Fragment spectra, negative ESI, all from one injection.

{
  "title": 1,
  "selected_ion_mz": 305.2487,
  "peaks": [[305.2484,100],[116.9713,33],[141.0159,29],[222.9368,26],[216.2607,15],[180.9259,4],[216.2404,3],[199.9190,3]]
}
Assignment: The ion is C20H33O2-. A better scan would help confirm this. Much of the strong signal is not assigned to this ion. Retention time: 2.2 min. CE 30.

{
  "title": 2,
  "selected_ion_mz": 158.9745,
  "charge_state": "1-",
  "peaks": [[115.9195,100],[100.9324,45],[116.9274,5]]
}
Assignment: Likely inorganic or metal-containing ion. Retention time: 2.2 min. CE 30.

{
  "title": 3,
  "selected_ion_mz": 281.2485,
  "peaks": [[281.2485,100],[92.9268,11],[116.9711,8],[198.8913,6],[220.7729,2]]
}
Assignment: Likely inorganic or metal-containing ion. Retention time: 2.2 min. CE 30.

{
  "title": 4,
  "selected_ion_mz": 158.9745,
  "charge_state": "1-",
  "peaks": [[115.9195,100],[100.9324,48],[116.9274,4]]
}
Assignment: Likely inorganic or metal-containing ion. Retention time: 2.2 min. CE 30.

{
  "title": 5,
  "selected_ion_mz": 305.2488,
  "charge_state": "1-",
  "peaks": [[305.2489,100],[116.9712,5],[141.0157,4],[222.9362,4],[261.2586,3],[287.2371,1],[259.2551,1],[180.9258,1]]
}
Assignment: The ion is C20H33O2-. Retention time: 2.2 min. CE 30.

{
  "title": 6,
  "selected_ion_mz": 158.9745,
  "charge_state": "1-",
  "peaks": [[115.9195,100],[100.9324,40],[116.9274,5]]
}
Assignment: Likely inorganic or metal-containing ion. Retention time: 2.3 min. CE 30.

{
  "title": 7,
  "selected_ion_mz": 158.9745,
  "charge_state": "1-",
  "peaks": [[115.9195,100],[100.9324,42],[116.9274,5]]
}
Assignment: Likely inorganic or metal-containing ion. Retention time: 2.3 min. CE 30.

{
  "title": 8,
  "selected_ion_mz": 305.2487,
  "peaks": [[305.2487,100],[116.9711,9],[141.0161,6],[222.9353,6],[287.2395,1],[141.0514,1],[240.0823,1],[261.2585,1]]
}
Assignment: The ion is C20H33O2-. A better scan would help confirm this. Retention time: 2.3 min. CE 30.

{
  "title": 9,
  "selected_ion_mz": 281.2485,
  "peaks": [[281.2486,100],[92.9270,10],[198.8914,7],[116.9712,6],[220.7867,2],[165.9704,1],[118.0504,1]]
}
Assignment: Ion formula probably C18H33O2-. Retention time: 2.4 min. CE 30.

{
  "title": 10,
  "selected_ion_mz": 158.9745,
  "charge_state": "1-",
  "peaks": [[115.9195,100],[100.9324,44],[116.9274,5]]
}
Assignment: Likely inorganic or metal-containing ion. Retention time: 2.4 min. CE 30.

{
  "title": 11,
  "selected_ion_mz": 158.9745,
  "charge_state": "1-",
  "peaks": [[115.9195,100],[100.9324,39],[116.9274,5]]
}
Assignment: Likely inorganic or metal-containing ion. Retention time: 2.4 min. CE 30.

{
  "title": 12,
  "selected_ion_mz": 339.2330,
  "peaks": [[339.2339,100,"precursor"],[163.1120,80,"C11H15O- loss of C12H16O"],[281.2483,3]]
}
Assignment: Ion formula probably C23H31O2-. Retention time: 2.4 min. CE 30.
Possible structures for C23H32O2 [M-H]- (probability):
  0.38 2,2`-Methylenebis(6-tert-butyl-p-cresol), Cc1cc(Cc2cc(C)cc(C(C)(C)C)c2O)c(O)c(C(C)(C)C)c1
  0.62 something else

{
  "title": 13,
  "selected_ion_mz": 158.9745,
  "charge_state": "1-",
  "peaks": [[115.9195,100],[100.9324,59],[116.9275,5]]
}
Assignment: Likely inorganic or metal-containing ion. Retention time: 2.5 min. CE 30.

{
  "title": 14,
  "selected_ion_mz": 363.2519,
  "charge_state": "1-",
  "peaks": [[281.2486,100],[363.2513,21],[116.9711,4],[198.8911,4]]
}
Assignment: Formula candidates: C20H34F3O2- 0.18. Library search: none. Retention time: 2.5 min. CE 30.

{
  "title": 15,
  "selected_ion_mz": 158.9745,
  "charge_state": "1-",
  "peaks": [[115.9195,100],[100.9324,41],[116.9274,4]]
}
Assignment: Likely inorganic or metal-containing ion. Retention time: 2.5 min. CE 30.

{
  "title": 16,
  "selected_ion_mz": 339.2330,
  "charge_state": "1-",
  "peaks": [[339.2334,100,"precursor"],[163.1120,67,"C11H15O- (*c1cc(C)cc(C(C)(C)C)c1O)"],[92.9267,5],[220.2565,4],[174.9915,2]]
}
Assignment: [M-H]- of C23H32O2, probably 2,2`-Methylenebis(6-tert-butyl-p-cresol), Cc1cc(Cc2cc(C)cc(C(C)(C)C)c2O)c(O)c(C(C)(C)C)c1. Retention time: 2.5 min. CE 30.
Possible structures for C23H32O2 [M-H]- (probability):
  0.74 2,2`-Methylenebis(6-tert-butyl-p-cresol), Cc1cc(Cc2cc(C)cc(C(C)(C)C)c2O)c(O)c(C(C)(C)C)c1
  0.26 something else

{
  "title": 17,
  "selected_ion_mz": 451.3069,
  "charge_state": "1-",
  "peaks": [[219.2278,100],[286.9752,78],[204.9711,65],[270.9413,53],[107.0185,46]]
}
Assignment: Ion formula probably C26H43O6-. Much of the strong signal is not assigned to this ion. Retention time: 2.5 min. CE 30.

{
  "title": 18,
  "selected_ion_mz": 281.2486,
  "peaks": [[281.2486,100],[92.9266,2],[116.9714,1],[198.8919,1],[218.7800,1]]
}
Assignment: Likely inorganic or metal-containing ion. A better scan would help confirm this. Retention time: 2.5 min. CE 30.

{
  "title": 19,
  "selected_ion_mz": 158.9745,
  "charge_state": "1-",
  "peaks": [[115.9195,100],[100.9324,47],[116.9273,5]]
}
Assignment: Likely inorganic or metal-containing ion. Retention time: 2.6 min. CE 30.

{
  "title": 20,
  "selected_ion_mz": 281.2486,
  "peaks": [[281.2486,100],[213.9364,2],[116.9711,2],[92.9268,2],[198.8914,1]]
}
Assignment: Likely inorganic or metal-containing ion. A better scan would help confirm this. Retention time: 2.6 min. CE 30.

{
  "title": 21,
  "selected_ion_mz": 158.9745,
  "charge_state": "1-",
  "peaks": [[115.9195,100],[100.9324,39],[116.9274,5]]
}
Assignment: Likely inorganic or metal-containing ion. Retention time: 2.6 min. CE 30.

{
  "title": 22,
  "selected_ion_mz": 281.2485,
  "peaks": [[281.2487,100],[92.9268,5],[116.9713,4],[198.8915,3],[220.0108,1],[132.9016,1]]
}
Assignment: Likely inorganic or metal-containing ion. A better scan would help confirm this. Retention time: 2.6 min. CE 30.

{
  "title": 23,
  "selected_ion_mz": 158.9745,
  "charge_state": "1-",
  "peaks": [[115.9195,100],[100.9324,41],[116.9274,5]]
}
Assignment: Likely inorganic or metal-containing ion. Retention time: 2.6 min. CE 30.

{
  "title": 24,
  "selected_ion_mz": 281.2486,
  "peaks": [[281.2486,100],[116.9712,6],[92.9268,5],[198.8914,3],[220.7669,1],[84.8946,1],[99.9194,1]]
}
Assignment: Likely inorganic or metal-containing ion. Retention time: 2.7 min. CE 30.

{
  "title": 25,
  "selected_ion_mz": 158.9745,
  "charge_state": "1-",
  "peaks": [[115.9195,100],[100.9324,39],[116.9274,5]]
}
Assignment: Likely inorganic or metal-containing ion. Retention time: 2.7 min. CE 30.

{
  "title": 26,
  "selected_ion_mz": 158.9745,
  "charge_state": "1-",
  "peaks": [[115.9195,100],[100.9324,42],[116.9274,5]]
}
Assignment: Likely inorganic or metal-containing ion. Retention time: 2.7 min. CE 30.

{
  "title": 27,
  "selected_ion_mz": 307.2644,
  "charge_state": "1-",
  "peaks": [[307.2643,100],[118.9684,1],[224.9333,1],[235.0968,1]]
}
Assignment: Ion formula probably C20H35O2-. Retention time: 2.7 min. CE 30.

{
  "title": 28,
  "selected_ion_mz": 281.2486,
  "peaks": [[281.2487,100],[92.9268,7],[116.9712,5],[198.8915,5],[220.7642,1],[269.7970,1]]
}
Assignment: Likely inorganic or metal-containing ion. A better scan would help confirm this. Retention time: 2.7 min. CE 30.

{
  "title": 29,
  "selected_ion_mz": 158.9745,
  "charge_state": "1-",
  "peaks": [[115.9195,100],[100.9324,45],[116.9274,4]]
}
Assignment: Likely inorganic or metal-containing ion. Retention time: 2.7 min. CE 30.

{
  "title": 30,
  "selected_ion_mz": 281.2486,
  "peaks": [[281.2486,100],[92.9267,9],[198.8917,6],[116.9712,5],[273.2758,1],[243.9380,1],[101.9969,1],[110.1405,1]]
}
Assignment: Ion formula probably C18H33O2-. Retention time: 2.8 min. CE 30.

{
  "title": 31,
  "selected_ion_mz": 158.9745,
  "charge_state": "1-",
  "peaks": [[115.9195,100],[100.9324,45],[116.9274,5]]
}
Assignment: Likely inorganic or metal-containing ion. Retention time: 2.8 min. CE 30.

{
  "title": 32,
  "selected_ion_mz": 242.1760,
  "peaks": [[242.1762,100,"precursor"],[225.1492,28,"C13H21O3- loss of NH3"],[181.1583,15],[226.0276,3],[224.1655,3,"C13H22NO2- loss of H2O"],[113.9254,3],[220.7812,2]]
}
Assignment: Ion C13H24NO3-, likely [M-H]- of C13H25NO3; structure open. A better scan would help confirm this. Retention time: 2.8 min. CE 30.
Possible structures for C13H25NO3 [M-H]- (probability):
  0.15 13-amino-13-oxotridecanoic acid, NC(=O)CCCCCCCCCCCC(=O)O (in silico)
  0.85 something else

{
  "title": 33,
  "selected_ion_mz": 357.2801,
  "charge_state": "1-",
  "peaks": [[357.2802,100,"precursor"],[313.2906,9,"C23H37- loss of CO2"],[192.9578,5],[292.8242,1]]
}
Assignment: Ion C24H37O2-, likely [M-H]- of C24H38O2; structure open. Retention time: 2.8 min. CE 30.

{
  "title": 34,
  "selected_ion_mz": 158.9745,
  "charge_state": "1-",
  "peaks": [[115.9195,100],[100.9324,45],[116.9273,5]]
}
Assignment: Likely inorganic or metal-containing ion. Retention time: 2.8 min. CE 30.

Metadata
Species: Homo sapiens
Mass spectrometer: Thermo Q Exactive HF hybrid Orbitrap
Preparation in this study: Cells extracted with methanol/MTBE; reversed-phase CSH C18 UHPLC with Q Exactive HF Orbitrap, positive and negative ESI; MS-DIAL processing.
Run details: mass range: lowmz; time: 12 days; genotype: HADHA mutant; treatment: fatty acid supplementation; method: reversed phase C18, negative mode; material: iPSC-derived cardiomyocytes
Study: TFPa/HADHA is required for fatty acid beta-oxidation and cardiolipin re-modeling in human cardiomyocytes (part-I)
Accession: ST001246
